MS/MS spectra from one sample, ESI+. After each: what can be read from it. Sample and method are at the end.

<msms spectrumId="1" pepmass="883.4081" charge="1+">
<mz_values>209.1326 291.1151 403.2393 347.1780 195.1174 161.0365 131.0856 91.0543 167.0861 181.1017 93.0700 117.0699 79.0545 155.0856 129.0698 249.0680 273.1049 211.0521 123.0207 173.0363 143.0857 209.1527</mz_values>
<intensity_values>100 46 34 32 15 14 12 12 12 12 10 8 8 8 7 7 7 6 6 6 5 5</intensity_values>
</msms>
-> By mass alone: 167.0861 C13H11+, 155.0856 C12H11+, 143.0857 C11H11+, 131.0856 C10H11+, 129.0698 C10H9+, 117.0699 C9H9+, 93.0700 C7H9+, 91.0543 C7H7+, 79.0545 C6H7+. Retention 313 s.

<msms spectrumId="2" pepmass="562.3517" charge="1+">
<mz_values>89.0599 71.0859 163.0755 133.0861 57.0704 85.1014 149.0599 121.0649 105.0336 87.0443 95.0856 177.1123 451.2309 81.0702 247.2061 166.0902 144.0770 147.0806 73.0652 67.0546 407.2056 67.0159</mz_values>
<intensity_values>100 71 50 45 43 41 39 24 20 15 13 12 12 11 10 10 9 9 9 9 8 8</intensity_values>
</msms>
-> By mass alone: 144.0770 C5H10N3O2+, 133.0861 C6H13O3+, 121.0649 C8H9O+, 95.0856 C7H11+, 89.0599 C4H9O2+, 87.0443 C4H7O2+, 85.1014 C6H13+, 81.0702 C6H9+, 73.0652 C4H9O+, 71.0859 C5H11+, 67.0546 C5H7+, 57.0704 C4H9+. Retention 335 s.

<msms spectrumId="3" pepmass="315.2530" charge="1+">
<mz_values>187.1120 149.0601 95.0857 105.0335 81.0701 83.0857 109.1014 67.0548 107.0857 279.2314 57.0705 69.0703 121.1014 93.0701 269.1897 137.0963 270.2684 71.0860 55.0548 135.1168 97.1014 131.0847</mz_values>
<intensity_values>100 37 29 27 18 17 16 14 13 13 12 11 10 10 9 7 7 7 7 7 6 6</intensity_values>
<label>"" "" "C7H11+" "C7H5O+" "C6H9+" "C6H11+" "C8H13+" "C5H7+" "C8H11+" "C18H31O2+ (loss of 2 H2O)" "C4H9+" "C5H9+" "C9H13+ (loss of C9H22O4)" "C7H9+" "" "C9H13O+ (loss of C9H22O3)" "" "C5H11+" "C4H7+" "C10H15+ (loss of C8H20O4)" "C7H13+" "C10H11+ (loss of C8H24O4)"</label>
</msms>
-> Composition C18H35O4+; not identified further. (p = 0.96). Retention 305 s.

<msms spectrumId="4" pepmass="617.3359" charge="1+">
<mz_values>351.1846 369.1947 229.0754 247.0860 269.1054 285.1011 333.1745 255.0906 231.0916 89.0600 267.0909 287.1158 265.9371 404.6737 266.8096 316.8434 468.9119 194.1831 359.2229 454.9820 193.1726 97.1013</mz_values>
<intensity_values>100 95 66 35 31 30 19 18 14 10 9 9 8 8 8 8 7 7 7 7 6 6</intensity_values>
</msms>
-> By mass alone: 97.1013 C7H13+, 89.0600 C4H9O2+. Retention 288 s.

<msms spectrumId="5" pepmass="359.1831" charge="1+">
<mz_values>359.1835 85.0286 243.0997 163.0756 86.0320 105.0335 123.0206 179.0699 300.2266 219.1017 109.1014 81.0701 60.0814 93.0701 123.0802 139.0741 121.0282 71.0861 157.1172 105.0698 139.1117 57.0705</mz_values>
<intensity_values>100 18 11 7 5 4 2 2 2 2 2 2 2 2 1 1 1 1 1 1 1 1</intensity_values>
<label>"precursor" "C4H5O2+" "C13H16NaO3+ (loss of C6H12O2)" "C10H11O2+ (loss of C9H17NaO3)" "" "C7H5O+" "" "C10H11O3+ (loss of C9H17NaO2)" "" "C13H15O3+ (loss of C6H13NaO2)" "C8H13+" "C6H9+" "" "C7H9+" "C8H11O+" "C6H12NaO2+" "C7H5O2+" "C5H11+" "" "C8H9+" "C9H15O+" "C4H9+"</label>
</msms>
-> Tentative composition C19H28NaO5+. This scan alone may not settle the call. (p = 0.69). Retention 287 s.

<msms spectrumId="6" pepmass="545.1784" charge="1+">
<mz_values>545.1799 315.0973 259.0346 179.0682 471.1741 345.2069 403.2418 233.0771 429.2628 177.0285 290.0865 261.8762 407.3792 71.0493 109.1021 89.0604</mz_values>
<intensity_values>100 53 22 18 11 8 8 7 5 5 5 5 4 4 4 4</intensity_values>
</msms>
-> By mass alone: 89.0604 C4H9O2+, 71.0493 C4H7O+. Retention 298 s.

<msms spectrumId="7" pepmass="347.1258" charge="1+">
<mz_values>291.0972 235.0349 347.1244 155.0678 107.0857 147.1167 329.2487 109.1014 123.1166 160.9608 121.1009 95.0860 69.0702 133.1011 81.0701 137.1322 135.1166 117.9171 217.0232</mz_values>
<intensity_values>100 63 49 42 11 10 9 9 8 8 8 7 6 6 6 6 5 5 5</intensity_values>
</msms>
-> By mass alone: 147.1167 C11H15+, 137.1322 C10H17+, 135.1166 C10H15+, 133.1011 C10H13+, 123.1166 C9H15+, 121.1009 C9H13+, 109.1014 C8H13+, 107.0857 C8H11+, 95.0860 C7H11+, 81.0701 C6H9+, 69.0702 C5H9+. Retention 314 s.

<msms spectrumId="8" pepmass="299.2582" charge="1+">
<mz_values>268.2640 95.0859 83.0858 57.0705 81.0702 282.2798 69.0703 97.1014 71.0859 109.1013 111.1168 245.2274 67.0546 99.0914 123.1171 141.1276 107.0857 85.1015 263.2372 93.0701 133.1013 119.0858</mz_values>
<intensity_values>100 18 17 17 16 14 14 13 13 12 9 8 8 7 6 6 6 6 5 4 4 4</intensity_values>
<label>"" "C7H11+" "C6H11+" "C4H9+" "C6H9+" "" "C5H9+" "C7H13+" "C5H11+" "C8H13+ (loss of C10H22O3)" "C8H15+ (loss of C10H20O3)" "C18H29+ (loss of 3 H2O)" "C5H7+" "" "C9H15+ (loss of C9H20O3)" "C9H17O+ (loss of C9H18O2)" "C8H11+ (loss of C10H24O3)" "C6H13+" "C18H31O+ (loss of 2 H2O)" "C7H9+" "C10H13+ (loss of C8H22O3)" "C9H11+ (loss of C9H24O3)"</label>
</msms>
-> Composition C18H35O3+; not identified further. (p = 1.00). Retention 297 s.
Candidates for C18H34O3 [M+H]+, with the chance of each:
  FA 18:1+1O, CCCCCCCCC1OC1CCCCCCCC(=O)O, p=0.23
  something else, p=0.77

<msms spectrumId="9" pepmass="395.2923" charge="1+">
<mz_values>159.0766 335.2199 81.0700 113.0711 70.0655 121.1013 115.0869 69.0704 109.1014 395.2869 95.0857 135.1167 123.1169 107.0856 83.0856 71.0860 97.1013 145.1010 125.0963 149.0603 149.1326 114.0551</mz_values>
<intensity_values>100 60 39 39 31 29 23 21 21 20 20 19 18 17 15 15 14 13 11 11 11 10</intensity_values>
<label>"C6H11N2O3+" "" "C6H9+" "C5H9N2O+" "C4H8N+" "C9H13+" "C5H11N2O+" "C5H9+" "C8H13+" "precursor" "C7H11+" "C10H15+" "C9H15+" "C8H11+" "C6H11+" "C5H11+" "C7H13+" "C11H13+" "C8H13O+" "C9H9O2+" "C11H17+" "C5H8NO2+"</label>
</msms>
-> Tentative composition C22H39N2O4+. Another ion of the same compound would help confirm this. (p = 0.51). Retention 315 s.

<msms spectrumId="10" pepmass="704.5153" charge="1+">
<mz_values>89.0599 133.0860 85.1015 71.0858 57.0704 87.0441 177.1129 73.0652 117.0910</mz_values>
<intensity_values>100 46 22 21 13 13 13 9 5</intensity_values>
<label>"C4H9O2+" "C6H13O3+" "C6H13+" "C5H11+" "C4H9+" "C4H7O2+" "C8H17O4+" "C4H9O+" "C6H13O2+"</label>
</msms>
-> Tentatively CCCCCCCCCCOCCOCCOCCOCCOCCOCCOCCOCCOCCOCCOCCOCCO or a related isomer (C34H70O13, [M+NH4]+). (p = 0.58). Retention 315 s.
Candidates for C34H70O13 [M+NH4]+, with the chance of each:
  CCCCCCCCCCOCCOCCOCCOCCOCCOCCOCCOCCOCCOCCOCCOCCO, p=0.58
  something else, p=0.42

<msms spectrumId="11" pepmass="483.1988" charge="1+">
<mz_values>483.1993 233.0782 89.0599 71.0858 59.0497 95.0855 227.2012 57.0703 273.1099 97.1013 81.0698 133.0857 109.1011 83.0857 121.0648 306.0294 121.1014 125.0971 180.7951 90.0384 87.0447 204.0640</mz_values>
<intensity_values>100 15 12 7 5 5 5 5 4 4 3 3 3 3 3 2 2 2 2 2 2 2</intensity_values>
<label>"precursor" "C11H14NaO4+" "C4H9O2+" "C5H11+" "C3H7O+" "C7H11+" "C14H27O2+" "C4H9+" "C14H18NaO4+" "C7H13+" "C6H9+" "C6H13O3+" "C8H13+" "C6H11+" "C8H9O+" "" "C9H13+" "C8H13O+" "" "" "C4H7O2+" ""</label>
</msms>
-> Likely formula C25H32O8 ([M+Na]+, ion C25H32NaO8+). (p = 0.83). Retention 319 s.

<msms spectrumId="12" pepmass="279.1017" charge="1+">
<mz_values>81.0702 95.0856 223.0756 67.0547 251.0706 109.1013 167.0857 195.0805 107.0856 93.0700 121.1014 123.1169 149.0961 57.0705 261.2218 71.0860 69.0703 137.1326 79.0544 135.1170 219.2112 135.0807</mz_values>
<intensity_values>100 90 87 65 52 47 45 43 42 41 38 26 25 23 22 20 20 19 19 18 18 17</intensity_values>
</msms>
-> Likely formula C18H14O3 ([M+H]+, ion C18H15O3+). Retention 314 s.

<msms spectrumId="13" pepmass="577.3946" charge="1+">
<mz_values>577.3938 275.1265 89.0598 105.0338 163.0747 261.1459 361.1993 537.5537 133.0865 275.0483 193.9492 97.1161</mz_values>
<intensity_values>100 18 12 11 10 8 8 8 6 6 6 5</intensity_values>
<label>"precursor" "" "C4H9O2+" "C7H5O+" "C10H11O2+" "" "" "" "C6H13O3+" "" "" ""</label>
</msms>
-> Likely formula C28H58O10 ([M+Na]+, ion C28H58NaO10+). Another ion of the same compound would help confirm this. (p = 0.87). Retention 316 s.

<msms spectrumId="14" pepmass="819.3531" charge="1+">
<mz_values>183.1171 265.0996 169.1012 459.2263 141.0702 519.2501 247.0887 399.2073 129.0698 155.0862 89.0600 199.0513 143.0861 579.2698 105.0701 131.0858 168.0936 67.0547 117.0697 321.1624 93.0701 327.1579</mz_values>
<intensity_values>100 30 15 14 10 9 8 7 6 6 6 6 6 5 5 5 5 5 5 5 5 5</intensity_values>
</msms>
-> By mass alone: 169.1012 C13H13+, 155.0862 C12H11+, 143.0861 C11H11+, 141.0702 C11H9+, 129.0698 C10H9+, 105.0701 C8H9+, 89.0600 C4H9O2+. Retention 307 s.

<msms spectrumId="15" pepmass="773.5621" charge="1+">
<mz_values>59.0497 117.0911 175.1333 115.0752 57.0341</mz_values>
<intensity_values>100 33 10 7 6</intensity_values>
<label>"C3H7O+" "C6H13O2+" "C9H19O3+" "C6H11O2+" "C3H5O+"</label>
</msms>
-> Likely CC(O)COC(C)COC(C)COC(C)COC(C)COC(C)COC(C)COC(C)COC(C)COC(C)COC(C)COC(C)COC(C)CO (C39H80O14, [M+H]+). (p = 0.77). Retention 309 s.
Candidates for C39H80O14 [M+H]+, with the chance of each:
  CC(O)COC(C)COC(C)COC(C)COC(C)COC(C)COC(C)COC(C)COC(C)COC(C)COC(C)COC(C)COC(C)CO, p=0.77
  something else, p=0.23

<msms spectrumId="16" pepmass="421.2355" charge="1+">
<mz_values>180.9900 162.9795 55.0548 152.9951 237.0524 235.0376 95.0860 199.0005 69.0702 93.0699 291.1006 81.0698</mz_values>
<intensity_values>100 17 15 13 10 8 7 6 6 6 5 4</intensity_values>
<label>"C4H6O6P+" "C4H4O5P+" "C4H7+" "C3H6O5P+" "C8H14O6P+ (loss of C12H24O)" "C8H12O6P+ (loss of C12H26O)" "C7H11+" "C4H8O7P+" "C5H9+" "C7H9+" "C12H20O6P+ (loss of C8H18O)" "C6H9+"</label>
</msms>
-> Tentative composition C20H38O7P+. Another ion of the same compound would help confirm this. (p = 0.57). Retention 299 s.

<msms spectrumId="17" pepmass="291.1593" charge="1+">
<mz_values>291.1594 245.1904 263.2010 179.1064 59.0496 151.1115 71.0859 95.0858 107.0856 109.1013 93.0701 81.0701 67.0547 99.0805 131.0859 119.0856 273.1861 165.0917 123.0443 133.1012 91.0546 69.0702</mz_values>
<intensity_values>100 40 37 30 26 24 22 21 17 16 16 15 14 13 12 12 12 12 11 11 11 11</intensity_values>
<label>"precursor" "" "" "C11H15O2+ (loss of C6H8O2)" "C3H7O+" "C10H15O+ (loss of C7H8O3)" "C5H11+" "C7H11+ (loss of C10H12O4)" "C8H11+ (loss of C9H12O4)" "C8H13+ (loss of C9H10O4)" "C7H9+ (loss of C10H14O4)" "C6H9+" "C5H7+" "C6H11O+ (loss of C11H12O3)" "C10H11+ (loss of C7H12O4)" "C9H11+ (loss of C8H12O4)" "" "C10H13O2+ (loss of C7H10O2)" "C7H7O2+ (loss of C10H16O2)" "C10H13+ (loss of C7H10O4)" "C7H7+" "C5H9+"</label>
</msms>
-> Tentative composition C17H23O4+. (p = 0.63). Retention 321 s.

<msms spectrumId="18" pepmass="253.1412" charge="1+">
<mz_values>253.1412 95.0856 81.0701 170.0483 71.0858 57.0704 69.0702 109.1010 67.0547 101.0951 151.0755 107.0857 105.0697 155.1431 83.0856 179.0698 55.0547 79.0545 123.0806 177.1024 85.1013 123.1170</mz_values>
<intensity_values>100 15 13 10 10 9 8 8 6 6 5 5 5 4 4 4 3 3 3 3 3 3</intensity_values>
<label>"precursor" "C7H11+ (loss of C5H11NaO4)" "C6H9+ (loss of C6H13NaO4)" "" "C5H11+ (loss of C7H11NaO4)" "C4H9+ (loss of C8H13NaO4)" "C5H9+ (loss of C7H13NaO4)" "C8H13+ (loss of C4H9NaO4)" "C5H7+ (loss of C7H15NaO4)" "" "C9H11O2+ (loss of C3H11NaO2)" "C8H11+ (loss of C4H11NaO4)" "C8H9+ (loss of C4H13NaO4)" "C10H19O+ (loss of C2H3NaO3)" "C6H11+ (loss of C6H11NaO4)" "" "C4H7+ (loss of C8H15NaO4)" "C6H7+ (loss of C6H15NaO4)" "C8H11O+ (loss of C4H11NaO3)" "" "C6H13+ (loss of C6H9NaO4)" "C9H15+ (loss of C3H7NaO4)"</label>
</msms>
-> Likely formula C12H22O4 ([M+Na]+, ion C12H22NaO4+). (p = 0.70). Retention 304 s.
Candidates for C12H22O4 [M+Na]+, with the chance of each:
  10-ethoxy-10-oxodecanoic acid, CCOC(=O)CCCCCCCCC(=O)O, p=0.18
  Dodecanedioic acid, O=C(O)CCCCCCCCCCC(=O)O, p=0.05
  something else, p=0.77

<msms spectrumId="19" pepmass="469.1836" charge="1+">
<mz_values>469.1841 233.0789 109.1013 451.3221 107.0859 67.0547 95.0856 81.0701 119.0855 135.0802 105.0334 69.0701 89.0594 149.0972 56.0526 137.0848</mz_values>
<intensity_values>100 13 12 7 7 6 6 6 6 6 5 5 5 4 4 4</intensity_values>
<label>"precursor" "C11H14NaO4+" "C8H13+" "" "C8H11+" "C5H7+" "C7H11+" "C6H9+" "C9H11+" "C9H11O+" "C7H5O+" "C5H9+" "C4H9O2+" "C10H13O+" "" ""</label>
</msms>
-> Tentative composition C24H30NaO8+. (p = 0.77). Retention 303 s.

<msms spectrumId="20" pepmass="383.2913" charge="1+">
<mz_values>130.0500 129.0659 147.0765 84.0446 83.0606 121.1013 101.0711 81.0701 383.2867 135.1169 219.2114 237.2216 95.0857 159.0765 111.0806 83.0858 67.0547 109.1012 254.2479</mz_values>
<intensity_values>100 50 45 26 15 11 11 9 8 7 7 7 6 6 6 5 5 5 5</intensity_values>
<label>"C5H8NO3+" "C5H9N2O2+" "C5H11N2O3+" "C4H6NO+" "C4H7N2+" "C9H13+" "C4H9N2O+" "C6H9+" "precursor" "C10H15+" "C16H27+ (loss of C5H12N2O4)" "C16H29O+ (loss of C5H10N2O3)" "C7H11+" "C6H11N2O3+" "C7H11O+" "C6H11+" "C5H7+" "C8H13+" "C16H32NO+ (loss of C5H7NO3)"</label>
</msms>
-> Tentatively the lipid FA 16:1 amide of glutamine (C21H38N2O4, [M+H]+). (p = 0.58). Retention 317 s.

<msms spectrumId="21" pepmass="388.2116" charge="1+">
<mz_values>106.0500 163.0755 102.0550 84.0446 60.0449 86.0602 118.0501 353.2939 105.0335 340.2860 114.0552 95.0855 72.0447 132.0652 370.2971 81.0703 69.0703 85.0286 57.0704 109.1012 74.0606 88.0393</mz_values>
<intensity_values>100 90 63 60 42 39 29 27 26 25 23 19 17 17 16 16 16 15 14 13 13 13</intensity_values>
<label>"C3H8NO3+" "C10H11O2+" "C4H8NO2+" "C4H6NO+" "C2H6NO+" "C4H8NO+" "C4H8NO3+" "" "C7H5O+" "" "C5H8NO2+" "C7H11+" "C3H6NO+" "C5H10NO3+" "" "C6H9+" "C5H9+" "C4H5O2+" "C4H9+" "C8H13+" "C3H8NO+" "C3H6NO2+"</label>
</msms>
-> Tentative composition C22H30NO5+. (p = 0.79). Retention 324 s.

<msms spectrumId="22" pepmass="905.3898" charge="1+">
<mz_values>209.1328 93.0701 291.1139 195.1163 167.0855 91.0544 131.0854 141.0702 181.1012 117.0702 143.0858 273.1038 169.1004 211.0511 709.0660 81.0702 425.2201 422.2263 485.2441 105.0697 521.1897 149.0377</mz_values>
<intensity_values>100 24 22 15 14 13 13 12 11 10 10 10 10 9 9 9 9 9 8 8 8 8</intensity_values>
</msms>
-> By mass alone: 143.0858 C11H11+, 141.0702 C11H9+, 131.0854 C10H11+, 117.0702 C9H9+, 105.0697 C8H9+, 93.0701 C7H9+, 91.0544 C7H7+, 81.0702 C6H9+. Retention 312 s.

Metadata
Source: Homo sapiens
Instrument: Q Exactive
Preparation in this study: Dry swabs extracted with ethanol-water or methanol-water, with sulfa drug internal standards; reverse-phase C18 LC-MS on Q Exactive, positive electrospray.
Extract: ethanol-water (1:1)
Clinical group: Staphylococcus aureus device infection
Material: skin swab
Method: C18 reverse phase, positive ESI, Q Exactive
Time: day 10
Treatment: bacteriophage therapy with antibiotics
Dataset: Bacteriophage
Keywords: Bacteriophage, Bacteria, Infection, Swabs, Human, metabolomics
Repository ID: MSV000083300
